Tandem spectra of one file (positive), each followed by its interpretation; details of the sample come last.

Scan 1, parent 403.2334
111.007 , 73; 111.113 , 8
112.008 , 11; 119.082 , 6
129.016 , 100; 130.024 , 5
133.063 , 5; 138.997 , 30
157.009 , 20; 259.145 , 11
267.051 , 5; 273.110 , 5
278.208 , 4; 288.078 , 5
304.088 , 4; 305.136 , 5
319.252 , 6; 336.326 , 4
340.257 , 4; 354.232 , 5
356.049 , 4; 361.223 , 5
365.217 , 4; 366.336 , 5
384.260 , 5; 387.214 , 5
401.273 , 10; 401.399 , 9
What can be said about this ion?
Peaks explained: 361.223 C18H33O7+, 133.063 C9H9O+, 129.016 C5H5O4+, 111.007 C5H3O3+. Likely formula C20H34O8 ([M+H]+, ion C20H35O8+). Elutes at 1622 s.

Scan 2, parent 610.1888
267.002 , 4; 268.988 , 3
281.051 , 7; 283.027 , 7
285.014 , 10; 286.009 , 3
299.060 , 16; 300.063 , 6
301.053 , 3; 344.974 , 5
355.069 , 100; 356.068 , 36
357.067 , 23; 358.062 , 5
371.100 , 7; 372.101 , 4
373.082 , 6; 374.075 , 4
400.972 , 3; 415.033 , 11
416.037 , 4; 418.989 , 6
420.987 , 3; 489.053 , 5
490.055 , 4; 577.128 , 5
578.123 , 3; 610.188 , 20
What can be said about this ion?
Reads as siloxane background ion. Elutes at 1635 s.

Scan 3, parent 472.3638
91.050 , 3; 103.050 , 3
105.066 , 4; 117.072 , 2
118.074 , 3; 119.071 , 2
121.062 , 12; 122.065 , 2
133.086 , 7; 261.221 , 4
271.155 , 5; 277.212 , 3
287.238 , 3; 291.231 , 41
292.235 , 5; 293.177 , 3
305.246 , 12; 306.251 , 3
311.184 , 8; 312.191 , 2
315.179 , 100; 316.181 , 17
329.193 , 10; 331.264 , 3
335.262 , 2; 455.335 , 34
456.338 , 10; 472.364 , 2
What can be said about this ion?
Losses from the precursor: NH3 to 455.335. Likely formula C26H46O6 ([M+NH4]+, ion C26H50NO6+). Elutes at 1621 s.

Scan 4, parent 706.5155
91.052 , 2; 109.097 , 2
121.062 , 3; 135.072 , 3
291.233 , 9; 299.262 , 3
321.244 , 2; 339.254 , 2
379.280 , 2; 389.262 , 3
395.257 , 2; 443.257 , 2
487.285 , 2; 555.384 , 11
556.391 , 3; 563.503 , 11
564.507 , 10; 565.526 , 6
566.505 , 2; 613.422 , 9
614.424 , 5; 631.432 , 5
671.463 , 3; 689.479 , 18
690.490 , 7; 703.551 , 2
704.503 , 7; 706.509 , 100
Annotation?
Losses from the precursor: NH3 to 689.479. Formula: undetermined. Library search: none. Elutes at 1628 s.

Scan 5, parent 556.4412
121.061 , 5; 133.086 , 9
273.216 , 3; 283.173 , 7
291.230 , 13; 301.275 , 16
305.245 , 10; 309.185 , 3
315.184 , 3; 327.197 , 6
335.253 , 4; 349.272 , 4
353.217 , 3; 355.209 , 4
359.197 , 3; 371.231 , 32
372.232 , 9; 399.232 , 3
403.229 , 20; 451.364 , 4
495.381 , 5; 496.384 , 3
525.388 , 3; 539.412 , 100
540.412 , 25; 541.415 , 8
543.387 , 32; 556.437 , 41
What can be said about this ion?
Losses from the precursor: NH3 to 539.412. Tentatively Octaethylene glycol monododecyl ether, CCCCCCCCCCCCOCCOCCOCCOCCOCCOCCOCCOCCO or a related isomer (C28H58O9, [M+NH4]+). Elutes at 1623 s.
Ranked candidates for C28H58O9 [M+NH4]+: Octaethylene glycol monododecyl ether, CCCCCCCCCCCCOCCOCCOCCOCCOCCOCCOCCOCCO, p=0.65; other, p=0.35

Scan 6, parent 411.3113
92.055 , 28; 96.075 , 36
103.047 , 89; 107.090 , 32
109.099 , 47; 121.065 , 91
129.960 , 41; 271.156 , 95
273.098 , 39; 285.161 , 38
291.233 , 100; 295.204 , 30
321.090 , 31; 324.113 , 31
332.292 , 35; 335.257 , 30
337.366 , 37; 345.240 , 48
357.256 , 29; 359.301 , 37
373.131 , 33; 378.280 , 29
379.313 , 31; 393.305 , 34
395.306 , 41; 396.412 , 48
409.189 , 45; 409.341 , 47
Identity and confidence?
Tentative composition C24H43O5+. Another ion of the same compound would help confirm this. Some main peaks are unassigned, so the spectrum may be mixed. Elutes at 1630 s.

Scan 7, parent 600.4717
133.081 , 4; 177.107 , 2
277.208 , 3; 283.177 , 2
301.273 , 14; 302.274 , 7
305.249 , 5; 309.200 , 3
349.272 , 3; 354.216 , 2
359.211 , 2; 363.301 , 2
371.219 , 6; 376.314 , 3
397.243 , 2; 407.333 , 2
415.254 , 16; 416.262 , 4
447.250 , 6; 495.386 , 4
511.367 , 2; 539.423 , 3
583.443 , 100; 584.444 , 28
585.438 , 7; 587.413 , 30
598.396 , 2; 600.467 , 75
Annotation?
Losses from the precursor: NH3 to 583.443. Likely Polidocanol, CCCCCCCCCCCCOCCOCCOCCOCCOCCOCCOCCOCCOCCO or a close isomer (C30H62O10, [M+NH4]+). Elutes at 1619 s.
Ranked candidates for C30H62O10 [M+NH4]+: Polidocanol, CCCCCCCCCCCCOCCOCCOCCOCCOCCOCCOCCOCCOCCO, p=0.71; other, p=0.29

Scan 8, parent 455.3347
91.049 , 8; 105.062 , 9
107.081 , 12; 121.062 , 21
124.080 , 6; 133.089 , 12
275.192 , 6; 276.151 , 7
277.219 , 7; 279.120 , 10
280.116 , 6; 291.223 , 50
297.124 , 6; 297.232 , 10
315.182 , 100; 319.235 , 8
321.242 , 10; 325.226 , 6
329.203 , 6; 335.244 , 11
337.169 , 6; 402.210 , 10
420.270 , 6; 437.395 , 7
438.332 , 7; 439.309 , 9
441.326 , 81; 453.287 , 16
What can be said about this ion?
Tentative composition C26H47O6+. Another ion of the same compound would help confirm this. Some main peaks are unassigned, so the spectrum may be mixed. Elutes at 1605 s.

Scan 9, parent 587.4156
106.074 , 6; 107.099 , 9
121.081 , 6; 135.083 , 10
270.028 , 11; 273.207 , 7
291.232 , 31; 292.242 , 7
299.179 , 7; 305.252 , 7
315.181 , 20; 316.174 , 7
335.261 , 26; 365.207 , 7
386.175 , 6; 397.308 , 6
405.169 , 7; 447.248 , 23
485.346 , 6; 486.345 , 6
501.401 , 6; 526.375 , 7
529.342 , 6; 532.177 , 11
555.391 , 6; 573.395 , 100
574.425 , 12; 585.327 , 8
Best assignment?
Tentative composition C32H59O9+. Another ion of the same compound would help confirm this. Elutes at 1608 s.

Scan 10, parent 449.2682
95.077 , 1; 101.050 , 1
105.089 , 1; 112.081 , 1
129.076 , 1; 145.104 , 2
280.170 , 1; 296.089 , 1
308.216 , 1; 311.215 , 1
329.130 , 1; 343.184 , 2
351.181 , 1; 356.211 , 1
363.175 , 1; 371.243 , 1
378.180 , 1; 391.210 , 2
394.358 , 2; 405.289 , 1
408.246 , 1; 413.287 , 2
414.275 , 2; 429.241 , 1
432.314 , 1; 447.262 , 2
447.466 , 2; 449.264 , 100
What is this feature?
Tentative composition C24H42KO5+. Another ion of the same compound would help confirm this. Elutes at 1635 s.

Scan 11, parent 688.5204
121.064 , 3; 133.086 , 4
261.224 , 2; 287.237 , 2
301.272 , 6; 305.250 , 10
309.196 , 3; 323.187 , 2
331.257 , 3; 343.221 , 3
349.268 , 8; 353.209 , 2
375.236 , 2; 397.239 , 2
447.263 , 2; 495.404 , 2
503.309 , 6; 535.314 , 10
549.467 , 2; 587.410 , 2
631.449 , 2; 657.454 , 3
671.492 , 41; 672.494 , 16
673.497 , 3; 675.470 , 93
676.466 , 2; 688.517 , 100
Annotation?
Losses from the precursor: NH3 to 671.492. Tentative composition C34H74NO12+. A better scan would help confirm this. Elutes at 1601 s.

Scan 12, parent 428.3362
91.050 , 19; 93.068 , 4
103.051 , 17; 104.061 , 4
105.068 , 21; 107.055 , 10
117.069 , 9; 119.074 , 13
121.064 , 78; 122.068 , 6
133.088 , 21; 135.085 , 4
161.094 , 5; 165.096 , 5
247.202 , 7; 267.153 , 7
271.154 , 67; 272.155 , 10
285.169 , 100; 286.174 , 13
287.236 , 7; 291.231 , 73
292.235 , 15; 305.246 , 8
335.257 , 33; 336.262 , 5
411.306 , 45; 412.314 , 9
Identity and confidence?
Losses from the precursor: NH3 to 411.306. Assigned ions: 285.169 C15H25O5+, 121.064 C8H9O+. Tentative composition C24H46NO5+. Elutes at 1631 s.

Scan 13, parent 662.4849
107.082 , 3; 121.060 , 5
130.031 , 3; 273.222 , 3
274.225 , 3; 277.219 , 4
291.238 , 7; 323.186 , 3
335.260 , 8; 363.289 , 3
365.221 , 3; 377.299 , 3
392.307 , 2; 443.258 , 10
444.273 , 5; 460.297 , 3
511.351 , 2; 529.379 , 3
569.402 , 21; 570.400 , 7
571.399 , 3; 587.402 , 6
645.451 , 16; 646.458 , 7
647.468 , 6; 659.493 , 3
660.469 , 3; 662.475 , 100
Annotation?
Losses from the precursor: NH3 to 645.451. Tentative composition C35H68NO10+. A better scan would help confirm this. Elutes at 1634 s.

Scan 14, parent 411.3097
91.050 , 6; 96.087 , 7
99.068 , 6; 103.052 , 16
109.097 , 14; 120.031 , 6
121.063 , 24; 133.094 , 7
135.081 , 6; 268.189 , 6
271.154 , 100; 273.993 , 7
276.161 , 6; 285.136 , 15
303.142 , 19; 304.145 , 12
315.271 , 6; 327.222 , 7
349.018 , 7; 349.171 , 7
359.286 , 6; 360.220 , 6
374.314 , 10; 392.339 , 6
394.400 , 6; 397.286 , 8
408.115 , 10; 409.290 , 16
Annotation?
Ranked ion formulas (unconfirmed): C24H43O5+ 0.17. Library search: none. Elutes at 1602 s.

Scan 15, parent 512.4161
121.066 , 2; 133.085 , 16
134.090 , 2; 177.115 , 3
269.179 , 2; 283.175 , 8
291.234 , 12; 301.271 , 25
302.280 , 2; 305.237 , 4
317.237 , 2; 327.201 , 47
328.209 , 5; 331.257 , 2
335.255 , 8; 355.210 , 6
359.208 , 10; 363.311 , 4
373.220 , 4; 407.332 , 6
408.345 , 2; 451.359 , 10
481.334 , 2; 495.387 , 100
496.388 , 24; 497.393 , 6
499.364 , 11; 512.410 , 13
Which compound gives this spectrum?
Losses from the precursor: NH3 to 495.387. Fragments: 495.387 C26H55O8+, 327.201 C14H31O8+, 133.085 C6H13O3+. Tentatively Dodecylheptaglycol, CCCCCCCCCCCCOCCOCCOCCOCCOCCOCCOCCO or a related isomer (C26H54O8, [M+NH4]+). Class: Organooxygen compounds. Elutes at 1631 s.
Ranked candidates for C26H54O8 [M+NH4]+: Dodecylheptaglycol, CCCCCCCCCCCCOCCOCCOCCOCCOCCOCCOCCO, p=0.57; other, p=0.43

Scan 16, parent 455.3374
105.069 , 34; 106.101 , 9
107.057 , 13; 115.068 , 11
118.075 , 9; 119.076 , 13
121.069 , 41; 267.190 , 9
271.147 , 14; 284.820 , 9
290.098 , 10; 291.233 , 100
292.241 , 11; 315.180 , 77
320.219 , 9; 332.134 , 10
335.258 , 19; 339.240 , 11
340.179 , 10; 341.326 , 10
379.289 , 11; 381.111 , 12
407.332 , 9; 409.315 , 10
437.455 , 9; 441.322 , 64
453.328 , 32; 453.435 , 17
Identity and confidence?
Tentative composition C26H47O6+. Another ion of the same compound would help confirm this. Elutes at 1625 s.

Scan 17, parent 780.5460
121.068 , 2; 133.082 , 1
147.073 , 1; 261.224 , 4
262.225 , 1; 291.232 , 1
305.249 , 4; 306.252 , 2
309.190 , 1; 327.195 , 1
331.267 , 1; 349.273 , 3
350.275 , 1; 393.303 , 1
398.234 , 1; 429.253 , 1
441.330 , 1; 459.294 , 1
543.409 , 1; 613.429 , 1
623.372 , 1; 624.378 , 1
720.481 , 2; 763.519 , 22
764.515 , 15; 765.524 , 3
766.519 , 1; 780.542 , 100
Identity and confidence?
Losses from the precursor: NH3 to 763.519. Ion formula C40H78NO13+; adduct and structure open. A better scan would help confirm this. Elutes at 1602 s.

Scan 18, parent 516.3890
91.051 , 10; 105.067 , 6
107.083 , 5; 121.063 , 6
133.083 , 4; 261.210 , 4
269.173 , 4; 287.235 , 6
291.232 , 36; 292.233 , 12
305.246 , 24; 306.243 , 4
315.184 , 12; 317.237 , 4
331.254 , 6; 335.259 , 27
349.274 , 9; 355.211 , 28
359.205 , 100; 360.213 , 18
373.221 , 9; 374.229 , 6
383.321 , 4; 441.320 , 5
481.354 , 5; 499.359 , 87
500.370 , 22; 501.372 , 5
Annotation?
Losses from the precursor: NH3 to 499.359. Likely formula C28H50O7 ([M+NH4]+, ion C28H54NO7+). Elutes at 1599 s.
Ranked candidates for C28H50O7 [M+NH4]+: CCCCCCCCCCc1ccc(OCCOCCOCCOCCOCCOCCO)cc1, p=0.18; other, p=0.82

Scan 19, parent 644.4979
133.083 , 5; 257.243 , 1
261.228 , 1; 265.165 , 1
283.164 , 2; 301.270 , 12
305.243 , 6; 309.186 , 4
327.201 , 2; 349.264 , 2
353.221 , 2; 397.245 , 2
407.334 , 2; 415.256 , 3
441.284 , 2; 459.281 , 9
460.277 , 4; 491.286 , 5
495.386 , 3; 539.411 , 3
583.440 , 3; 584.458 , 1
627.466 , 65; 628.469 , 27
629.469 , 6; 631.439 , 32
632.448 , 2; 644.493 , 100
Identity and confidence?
Losses from the precursor: NH3 to 627.466. Likely formula C32H66O11 ([M+NH4]+, ion C32H70NO11+). Elutes at 1610 s.
Ranked candidates for C32H66O11 [M+NH4]+: CCCCCCCCCCCCOCCOCCOCCOCCOCCOCCOCCOCCOCCOCCO, p=0.49; other, p=0.51

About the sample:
Organism or sample type: Streptomyces
Instrument: micrOTOF-Q II
Preparation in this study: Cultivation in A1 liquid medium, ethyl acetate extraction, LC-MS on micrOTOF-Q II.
Run details: extract: ethyl acetate; material: bacterial culture extract; method: micrOTOF-Q II; medium: A1 liquid medium; strain: BRB-033
Data set: Marine Bacteria from Sao / Brazil
Keywords: Marine, Bacteria
